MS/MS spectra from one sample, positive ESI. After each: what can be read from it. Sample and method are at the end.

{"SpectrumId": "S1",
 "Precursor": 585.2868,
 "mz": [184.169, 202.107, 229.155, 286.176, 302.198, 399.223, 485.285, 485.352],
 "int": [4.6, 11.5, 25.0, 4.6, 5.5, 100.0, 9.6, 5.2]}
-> Tentative composition C25H41N6O10+. Confidence 0.80. Observed at 666 s.
Fragment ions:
  286.176 C13H24N3O4+
  229.155 C11H21N2O3+
  184.169 C11H22NO+

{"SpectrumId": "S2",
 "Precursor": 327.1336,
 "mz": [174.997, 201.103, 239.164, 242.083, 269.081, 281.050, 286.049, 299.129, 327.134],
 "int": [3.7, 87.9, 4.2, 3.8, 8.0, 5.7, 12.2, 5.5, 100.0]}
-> Candidate ion formulas, none certain: C18H19N2O4+ 0.51. If right, neutral C18H18N2O4, [M+H]+. Under C18H19N2O4+: fragments: 269.081 C16H13O4+, 242.083 C14H12NO3+, 201.103 C12H13N2O+. Observed at 651 s.

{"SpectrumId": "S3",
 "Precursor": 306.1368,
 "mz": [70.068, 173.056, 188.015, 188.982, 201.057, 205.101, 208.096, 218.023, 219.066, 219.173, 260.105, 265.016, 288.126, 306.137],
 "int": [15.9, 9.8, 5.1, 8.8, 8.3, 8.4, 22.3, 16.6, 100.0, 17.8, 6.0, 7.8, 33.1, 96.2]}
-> Neutral losses: H2O to 288.126. Candidate ion formulas, none certain: C16H20NO5+ 0.57. If right, neutral C16H19NO5, [M+H]+. Under C16H20NO5+: fragments: 288.126 C16H18NO4+, 219.066 C12H11O4+, 208.096 C11H14NO3+. Observed at 625 s.

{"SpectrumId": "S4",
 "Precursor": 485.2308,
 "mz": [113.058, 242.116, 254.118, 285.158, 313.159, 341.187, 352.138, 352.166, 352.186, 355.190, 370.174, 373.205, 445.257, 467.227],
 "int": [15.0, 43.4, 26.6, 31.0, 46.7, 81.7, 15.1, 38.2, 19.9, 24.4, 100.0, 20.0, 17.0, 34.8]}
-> C20H33N6O8+; most likely C20H32N6O8 as [M+H]+. No structure assigned. This scan alone may not settle the call. Confidence 0.82. Observed at 580 s.
Fragment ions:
  467.227 C20H31N6O7+
  370.174 C15H24N5O6+
  352.138 C17H22NO7+
  313.159 C11H25N2O8+
  254.118 C16H16NO2+
Ranked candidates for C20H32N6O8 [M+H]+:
  CC(NC(=O)C1CCCN1C(=O)CNC(=O)C(N)CO)C(=O)NCC(=O)N1CCCC1C(=O)O (in silico), p=0.18
  none of these, p=0.82

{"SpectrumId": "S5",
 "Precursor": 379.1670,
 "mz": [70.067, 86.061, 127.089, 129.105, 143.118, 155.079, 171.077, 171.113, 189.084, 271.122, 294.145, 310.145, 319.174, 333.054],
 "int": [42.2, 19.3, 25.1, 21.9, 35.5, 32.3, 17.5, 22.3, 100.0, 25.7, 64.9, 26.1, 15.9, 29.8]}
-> Fragments with one fitting formula: 86.061 C4H8NO+. Observed at 601 s.

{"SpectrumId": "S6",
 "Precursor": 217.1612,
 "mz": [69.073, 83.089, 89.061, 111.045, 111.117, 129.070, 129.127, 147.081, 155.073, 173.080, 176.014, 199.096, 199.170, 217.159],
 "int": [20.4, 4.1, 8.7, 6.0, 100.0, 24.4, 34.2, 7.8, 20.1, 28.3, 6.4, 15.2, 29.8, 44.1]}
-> Tentative composition C15H21O+. Confidence 0.79. Observed at 643 s.
Fragment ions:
  217.159 C15H21O+ (precursor)
  147.081 C10H11O+
  129.127 C8H17O+
  129.070 C10H9+
  111.117 C8H15+

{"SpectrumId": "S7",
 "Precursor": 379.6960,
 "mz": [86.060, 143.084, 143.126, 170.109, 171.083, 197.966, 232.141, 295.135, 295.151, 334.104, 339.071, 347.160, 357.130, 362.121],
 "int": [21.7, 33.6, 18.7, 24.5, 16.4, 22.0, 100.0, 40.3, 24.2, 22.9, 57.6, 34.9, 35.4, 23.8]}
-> Fragments with one fitting formula: 86.060 C4H8NO+. Observed at 585 s.

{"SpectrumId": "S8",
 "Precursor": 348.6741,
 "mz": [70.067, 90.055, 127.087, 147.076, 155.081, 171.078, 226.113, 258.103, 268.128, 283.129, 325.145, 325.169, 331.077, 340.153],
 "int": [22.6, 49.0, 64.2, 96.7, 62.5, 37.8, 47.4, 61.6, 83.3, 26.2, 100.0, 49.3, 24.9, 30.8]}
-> Fragments with one fitting formula: 147.076 C5H11N2O3+, 90.055 C3H8NO2+, 70.067 C4H8N+. Often a marker: 70.067 (proline immonium); isomers are possible. Observed at 592 s.

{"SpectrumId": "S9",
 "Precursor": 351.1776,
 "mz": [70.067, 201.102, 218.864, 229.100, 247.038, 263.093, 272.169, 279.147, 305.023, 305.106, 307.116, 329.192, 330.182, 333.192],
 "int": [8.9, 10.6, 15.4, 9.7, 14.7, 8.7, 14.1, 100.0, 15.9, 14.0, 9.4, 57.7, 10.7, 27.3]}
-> Fragments with one fitting formula: 70.067 C4H8N+. Observed at 594 s.

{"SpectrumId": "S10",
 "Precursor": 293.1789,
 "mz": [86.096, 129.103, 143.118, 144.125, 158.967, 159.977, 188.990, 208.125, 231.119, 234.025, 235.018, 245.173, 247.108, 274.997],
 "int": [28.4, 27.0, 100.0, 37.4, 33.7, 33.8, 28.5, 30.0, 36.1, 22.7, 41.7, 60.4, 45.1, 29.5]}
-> Fragments with one fitting formula: 86.096 C5H12N+. Often a marker: 86.096 (leucine or isoleucine immonium); isomers are possible. Observed at 584 s.

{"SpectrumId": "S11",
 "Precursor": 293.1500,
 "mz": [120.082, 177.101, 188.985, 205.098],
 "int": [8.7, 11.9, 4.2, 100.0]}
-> Tentative composition C15H21N2O4+. Confidence 0.68. Observed at 637 s.
Fragment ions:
  205.098 C11H13N2O2+
  177.101 C10H13N2O+
  120.082 C8H10N+

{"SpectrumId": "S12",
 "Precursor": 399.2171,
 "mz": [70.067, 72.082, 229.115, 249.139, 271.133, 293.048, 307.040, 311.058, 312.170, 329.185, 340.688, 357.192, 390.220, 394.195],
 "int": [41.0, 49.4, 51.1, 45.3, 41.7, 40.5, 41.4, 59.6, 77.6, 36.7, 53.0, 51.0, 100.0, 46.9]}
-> Fragments with one fitting formula: 72.082 C4H10N+, 70.067 C4H8N+. Often a marker: 70.067 (proline immonium); isomers are possible. Observed at 576 s.

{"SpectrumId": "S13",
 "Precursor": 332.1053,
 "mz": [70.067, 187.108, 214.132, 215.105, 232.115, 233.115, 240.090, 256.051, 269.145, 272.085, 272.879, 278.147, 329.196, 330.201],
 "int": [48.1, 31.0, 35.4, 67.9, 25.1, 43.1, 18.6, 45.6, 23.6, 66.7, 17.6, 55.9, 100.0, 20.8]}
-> Neutral losses: C2H4O2 to 272.085. Fragments with one fitting formula: 70.067 C4H8N+. Often a marker: 70.067 (proline immonium); isomers are possible. Observed at 572 s.

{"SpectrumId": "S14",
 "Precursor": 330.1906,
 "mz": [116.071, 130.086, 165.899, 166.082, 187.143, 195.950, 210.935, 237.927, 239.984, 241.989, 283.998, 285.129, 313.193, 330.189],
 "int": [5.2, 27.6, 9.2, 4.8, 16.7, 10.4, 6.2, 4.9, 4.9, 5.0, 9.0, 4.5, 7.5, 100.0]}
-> Fragments with one fitting formula: 116.071 C5H10NO2+. Observed at 635 s.

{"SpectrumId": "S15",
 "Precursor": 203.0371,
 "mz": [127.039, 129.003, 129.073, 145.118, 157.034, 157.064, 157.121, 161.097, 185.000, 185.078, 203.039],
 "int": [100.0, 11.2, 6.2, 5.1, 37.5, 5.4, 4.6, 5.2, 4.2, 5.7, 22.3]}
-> Candidate ion formulas, none certain: C8H11O4S+ 0.13. Observed at 633 s.

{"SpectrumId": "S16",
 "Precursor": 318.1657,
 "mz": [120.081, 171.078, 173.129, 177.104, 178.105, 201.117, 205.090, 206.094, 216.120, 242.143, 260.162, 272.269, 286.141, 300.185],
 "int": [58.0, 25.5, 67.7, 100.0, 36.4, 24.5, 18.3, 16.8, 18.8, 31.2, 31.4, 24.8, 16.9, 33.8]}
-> Neutral losses: CH4O to 286.141. Fragments with one fitting formula: 120.081 C8H10N+. Often a marker: 120.081 (phenylalanine immonium); isomers are possible. Observed at 608 s.

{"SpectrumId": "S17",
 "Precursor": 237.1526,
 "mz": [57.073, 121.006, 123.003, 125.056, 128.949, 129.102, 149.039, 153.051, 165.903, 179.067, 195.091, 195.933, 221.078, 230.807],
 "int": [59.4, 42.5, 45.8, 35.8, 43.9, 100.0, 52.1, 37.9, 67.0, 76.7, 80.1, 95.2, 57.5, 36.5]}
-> Not annotated. Observed at 588 s.

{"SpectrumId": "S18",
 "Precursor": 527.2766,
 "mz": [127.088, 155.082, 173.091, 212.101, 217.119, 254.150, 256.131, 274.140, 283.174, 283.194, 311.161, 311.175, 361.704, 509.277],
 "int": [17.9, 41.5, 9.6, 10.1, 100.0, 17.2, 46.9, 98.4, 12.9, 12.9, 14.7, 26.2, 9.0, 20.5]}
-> Fragments with one fitting formula: 127.088 C6H11N2O+. Observed at 619 s.

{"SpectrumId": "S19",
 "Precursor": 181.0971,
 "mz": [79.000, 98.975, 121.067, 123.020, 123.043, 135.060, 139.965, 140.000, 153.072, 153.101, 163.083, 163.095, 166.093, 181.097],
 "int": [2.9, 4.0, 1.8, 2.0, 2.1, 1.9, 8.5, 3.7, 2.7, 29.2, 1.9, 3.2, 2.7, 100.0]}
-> Tentative composition C9H13N2O2+. Confidence 0.63. Observed at 615 s.
Fragment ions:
  181.097 C9H13N2O2+ (precursor)
  153.101 C8H13N2O+
  123.043 C7H7O2+
  123.020 C5H3N2O2+

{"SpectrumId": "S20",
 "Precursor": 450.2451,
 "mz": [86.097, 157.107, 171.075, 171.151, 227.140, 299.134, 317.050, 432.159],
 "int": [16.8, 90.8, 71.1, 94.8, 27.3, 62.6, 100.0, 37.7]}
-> Fragments with one fitting formula: 171.151 C9H19N2O+, 86.097 C5H12N+. Often a marker: 86.097 (leucine or isoleucine immonium); isomers are possible. Observed at 667 s.

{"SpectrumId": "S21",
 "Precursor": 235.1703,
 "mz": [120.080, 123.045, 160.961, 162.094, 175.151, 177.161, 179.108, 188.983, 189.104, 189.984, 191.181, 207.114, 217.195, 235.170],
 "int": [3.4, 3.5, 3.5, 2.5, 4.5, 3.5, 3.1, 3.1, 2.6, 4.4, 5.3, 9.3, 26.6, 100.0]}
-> Neutral losses: CO2 to 191.181, C4H8 to 179.108. Observed at 633 s.

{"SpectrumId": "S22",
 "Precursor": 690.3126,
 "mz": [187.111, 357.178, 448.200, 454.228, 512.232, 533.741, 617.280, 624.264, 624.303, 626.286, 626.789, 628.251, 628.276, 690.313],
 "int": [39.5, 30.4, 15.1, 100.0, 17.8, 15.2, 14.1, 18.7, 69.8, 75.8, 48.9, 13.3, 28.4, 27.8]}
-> Candidate ion formulas, none certain: C35H48NO13+ 0.17. Observed at 610 s.

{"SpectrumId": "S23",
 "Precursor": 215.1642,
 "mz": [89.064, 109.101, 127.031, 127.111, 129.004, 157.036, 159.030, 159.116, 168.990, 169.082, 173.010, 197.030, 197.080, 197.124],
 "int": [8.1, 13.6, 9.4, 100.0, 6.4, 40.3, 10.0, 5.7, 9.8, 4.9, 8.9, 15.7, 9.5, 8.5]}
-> Tentative composition C12H23O3+. This scan alone may not settle the call. Confidence 0.76. Observed at 630 s.
Fragment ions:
  127.111 C8H15O+
  109.101 C8H13+

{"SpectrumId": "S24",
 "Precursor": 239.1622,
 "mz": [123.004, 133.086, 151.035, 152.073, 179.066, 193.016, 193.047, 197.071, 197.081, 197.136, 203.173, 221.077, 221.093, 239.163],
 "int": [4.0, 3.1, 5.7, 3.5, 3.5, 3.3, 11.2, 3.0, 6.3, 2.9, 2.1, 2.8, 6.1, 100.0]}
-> Ion formula C12H24NaO3+; adduct and structure open. This ion alone may not settle the call. Observed at 646 s.

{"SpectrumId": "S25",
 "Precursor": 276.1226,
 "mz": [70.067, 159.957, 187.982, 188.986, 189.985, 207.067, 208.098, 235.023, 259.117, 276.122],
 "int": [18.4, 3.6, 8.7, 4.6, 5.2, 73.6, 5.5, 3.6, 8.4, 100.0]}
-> Candidate ion formulas, none certain: C15H18NO4+ 0.37. Observed at 658 s.

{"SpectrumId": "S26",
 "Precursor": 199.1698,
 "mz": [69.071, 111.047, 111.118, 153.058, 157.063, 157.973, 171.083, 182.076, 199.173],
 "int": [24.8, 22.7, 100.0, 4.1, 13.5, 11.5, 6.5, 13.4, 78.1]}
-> Fragments with one fitting formula: 111.118 C8H15+, 69.071 C5H9+. Candidate ion formulas, none certain: C12H23O2+ 0.43. Observed at 630 s.

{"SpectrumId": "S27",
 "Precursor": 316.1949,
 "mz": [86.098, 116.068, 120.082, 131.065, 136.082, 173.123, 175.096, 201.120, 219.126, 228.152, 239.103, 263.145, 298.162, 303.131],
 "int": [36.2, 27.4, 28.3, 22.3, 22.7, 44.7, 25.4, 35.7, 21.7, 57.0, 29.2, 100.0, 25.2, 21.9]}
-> Candidate ion formulas, none certain: C16H30NO3S+ 0.08. Observed at 631 s.

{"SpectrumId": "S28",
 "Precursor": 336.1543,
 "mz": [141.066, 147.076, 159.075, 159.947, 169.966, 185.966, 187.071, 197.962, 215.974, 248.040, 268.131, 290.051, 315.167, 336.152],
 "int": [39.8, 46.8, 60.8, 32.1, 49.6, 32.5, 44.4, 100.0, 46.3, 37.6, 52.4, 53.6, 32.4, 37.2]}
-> Unknown. Observed at 578 s.

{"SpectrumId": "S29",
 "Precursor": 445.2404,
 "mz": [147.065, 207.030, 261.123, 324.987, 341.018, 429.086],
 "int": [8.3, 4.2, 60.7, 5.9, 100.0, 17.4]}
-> Likely siloxane background ion. Confidence 0.95. Observed at 652 s.

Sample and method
Acquired on: TripleTOF 5600
Preparation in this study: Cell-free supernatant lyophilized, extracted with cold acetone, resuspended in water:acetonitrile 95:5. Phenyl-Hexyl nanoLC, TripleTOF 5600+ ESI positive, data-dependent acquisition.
Material: culture medium
Treatment: 5.13 M NaCl
Run type: medium control
Method: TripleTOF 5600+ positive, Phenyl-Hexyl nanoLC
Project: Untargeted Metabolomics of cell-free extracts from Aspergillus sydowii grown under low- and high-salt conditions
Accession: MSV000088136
